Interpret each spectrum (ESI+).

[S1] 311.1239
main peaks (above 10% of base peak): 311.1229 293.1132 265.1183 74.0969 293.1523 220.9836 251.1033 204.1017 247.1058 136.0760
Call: Tentatively NC(=O)CCC(NC(Cc1ccc(O)cc1)C(=O)O)C(=O)O (C14H18N2O6, [M+H]+). RT 85 s.
Fragment ions: m/z 74.0969 C4H12N+ | m/z 136.0760 C8H10NO+ | m/z 204.1017 C12H14NO2+ | m/z 251.1033 C12H15N2O4+ loss of C2H4O2 | m/z 265.1183 C13H17N2O4+ loss of CH2O2 | m/z 293.1132 C14H17N2O5+ loss of H2O | m/z 311.1229 precursor
Chance of each structure for C14H18N2O6 [M+H]+: NC(=O)CCC(NC(Cc1ccc(O)cc1)C(=O)O)C(=O)O (0.50) | Glutamyltyrosine, NC(CCC(=O)NC(Cc1ccc(O)cc1)C(=O)O)C(=O)O (0.07) | NC(CCC(=O)O)C(=O)C(N)(Cc1ccc(O)cc1)C(=O)O (0.03) | not listed (0.40)

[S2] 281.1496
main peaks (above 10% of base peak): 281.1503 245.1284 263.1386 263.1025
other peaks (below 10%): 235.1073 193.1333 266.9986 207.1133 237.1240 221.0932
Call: The ion is C14H21N2O4+. This scan alone may not settle the call. RT 86 s.
Fragment ions: m/z 193.1333 C11H17N2O+ loss of C3H4O3 | m/z 207.1133 C11H15N2O2+ loss of C3H6O2 | m/z 221.0932 C11H13N2O3+ loss of C3H8O | m/z 237.1240 C12H17N2O3+ loss of C2H4O | m/z 245.1284 C14H17N2O2+ loss of 2 H2O | m/z 281.1503 precursor

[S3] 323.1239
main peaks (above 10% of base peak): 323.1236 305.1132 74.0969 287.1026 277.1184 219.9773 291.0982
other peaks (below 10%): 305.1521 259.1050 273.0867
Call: Best ion formula, uncertain: C15H19N2O6+. RT 87 s.
Fragment ions: m/z 74.0969 C4H12N+ | m/z 259.1050 C11H17NO6+• | m/z 273.0867 C14H13N2O4+ loss of CH6O2 | m/z 277.1184 C14H17N2O4+ loss of CH2O2 | m/z 287.1026 C15H15N2O4+ loss of 2 H2O | m/z 291.0982 C14H15N2O5+ loss of CH4O | m/z 305.1132 C15H17N2O5+ loss of H2O | m/z 323.1236 precursor

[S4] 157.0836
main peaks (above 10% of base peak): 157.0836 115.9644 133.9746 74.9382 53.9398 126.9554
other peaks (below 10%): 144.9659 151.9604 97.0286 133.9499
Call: Low-mass fragments fit 97.0286 C5H5O2+. No formula scored well. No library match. RT 87 s.

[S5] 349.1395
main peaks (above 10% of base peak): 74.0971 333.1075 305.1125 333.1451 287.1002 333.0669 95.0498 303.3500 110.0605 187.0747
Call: Low-mass fragments fit 110.0605 C6H8NO+, 95.0498 C6H7O+. No formula scored well. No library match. RT 88 s.

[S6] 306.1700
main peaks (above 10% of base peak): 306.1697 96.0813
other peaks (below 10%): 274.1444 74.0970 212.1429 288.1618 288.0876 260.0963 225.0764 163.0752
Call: Ion C17H24NO4+, likely [M+H]+ of C17H23NO4; structure open. RT 88 s.
Fragment ions: m/z 74.0970 C4H12N+ | m/z 96.0813 C6H10N+ | m/z 163.0752 C10H11O2+ | m/z 274.1444 C16H20NO3+ loss of CH4O | m/z 306.1697 precursor
Chance of each structure: C=CCON=C(CCC)C1C(=O)CC(C)(C)C(C(=O)OC)C1=O as [M+H-H2O]+ (0.05) | O=C(O)C1CCC2CC(C(=O)O)(C3CC4CC3CN4)C=CC21 as [M+H]+ (0.04) | O=C(O)C1CCC2C=CC(C(=O)O)(C3CC4CC3CN4)CC21 as [M+H]+ (0.04) | not listed (0.87)

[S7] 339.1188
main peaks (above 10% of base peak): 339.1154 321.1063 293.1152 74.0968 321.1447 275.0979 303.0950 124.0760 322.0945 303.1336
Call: Low-mass fragments fit 124.0760 C7H10NO+, 74.0968 C4H12N+. No formula scored well. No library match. RT 88 s.

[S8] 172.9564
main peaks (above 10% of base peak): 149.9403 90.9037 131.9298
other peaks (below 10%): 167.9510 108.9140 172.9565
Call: Likely inorganic or metal-containing ion. RT 89 s.

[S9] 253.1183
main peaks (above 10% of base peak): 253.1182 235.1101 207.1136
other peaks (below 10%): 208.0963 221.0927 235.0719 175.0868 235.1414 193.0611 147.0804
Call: Ion C12H17N2O4+, likely [M+H]+ of C12H16N2O4; structure open. RT 90 s.
Fragment ions: m/z 147.0804 C10H11O+ | m/z 175.0868 C10H11N2O+ loss of C2H6O3 | m/z 193.0611 C9H9N2O3+ loss of C3H8O | m/z 207.1136 C11H15N2O2+ loss of CH2O2 | m/z 221.0927 C11H13N2O3+ loss of CH4O | m/z 253.1182 precursor
Chance of each structure for C12H16N2O4 [M+H]+: 3-ethyl-2,5-pyrazinedipropanoic acid, CCc1nc(CCC(=O)O)cnc1CCC(=O)O (0.18) | not listed (0.82)

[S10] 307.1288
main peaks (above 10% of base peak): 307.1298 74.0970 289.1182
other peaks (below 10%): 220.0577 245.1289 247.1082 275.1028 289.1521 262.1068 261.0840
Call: Ion C15H19N2O5+, likely [M+H]+ of C15H18N2O5; structure open. RT 91 s.
Fragment ions: m/z 74.0970 C4H12N+ | m/z 245.1289 C14H17N2O2+ loss of CH2O3 | m/z 247.1082 C13H15N2O3+ loss of C2H4O2 | m/z 275.1028 C14H15N2O4+ loss of CH4O | m/z 289.1182 C15H17N2O4+ loss of H2O | m/z 307.1298 precursor

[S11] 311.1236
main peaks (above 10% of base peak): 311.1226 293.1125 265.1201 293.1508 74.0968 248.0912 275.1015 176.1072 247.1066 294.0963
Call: Best ion formula, uncertain: C14H19N2O6+. RT 91 s.

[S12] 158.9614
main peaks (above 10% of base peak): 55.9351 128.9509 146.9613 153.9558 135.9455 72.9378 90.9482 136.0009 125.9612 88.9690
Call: Likely inorganic or metal-containing ion. RT 91 s.

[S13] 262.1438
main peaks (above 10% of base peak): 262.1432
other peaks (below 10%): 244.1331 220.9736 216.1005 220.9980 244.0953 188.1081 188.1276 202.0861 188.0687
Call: Ion C15H20NO3+, likely [M+H]+ of C15H19NO3; structure open. RT 92 s.

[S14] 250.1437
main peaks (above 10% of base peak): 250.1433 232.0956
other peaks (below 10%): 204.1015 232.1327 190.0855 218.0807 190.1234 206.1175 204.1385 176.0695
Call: Best ion formula, uncertain: C14H20NO3+. RT 92 s.

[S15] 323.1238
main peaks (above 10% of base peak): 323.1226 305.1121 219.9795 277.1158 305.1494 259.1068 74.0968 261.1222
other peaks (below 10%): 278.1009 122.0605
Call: Low-mass fragments fit 122.0605 C7H8NO+, 74.0968 C4H12N+. No formula scored well. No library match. RT 92 s.

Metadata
Source given for the study: environmental samples
Instrument: Q Exactive
Preparation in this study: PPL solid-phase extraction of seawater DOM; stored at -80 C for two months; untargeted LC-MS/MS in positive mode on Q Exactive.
This injection: depth: 95m; material: seawater dissolved organic matter (PPL extract); setting: shipboard incubation experiment; time: start (T0); method: LC-MS/MS positive mode, Q Exactive
Data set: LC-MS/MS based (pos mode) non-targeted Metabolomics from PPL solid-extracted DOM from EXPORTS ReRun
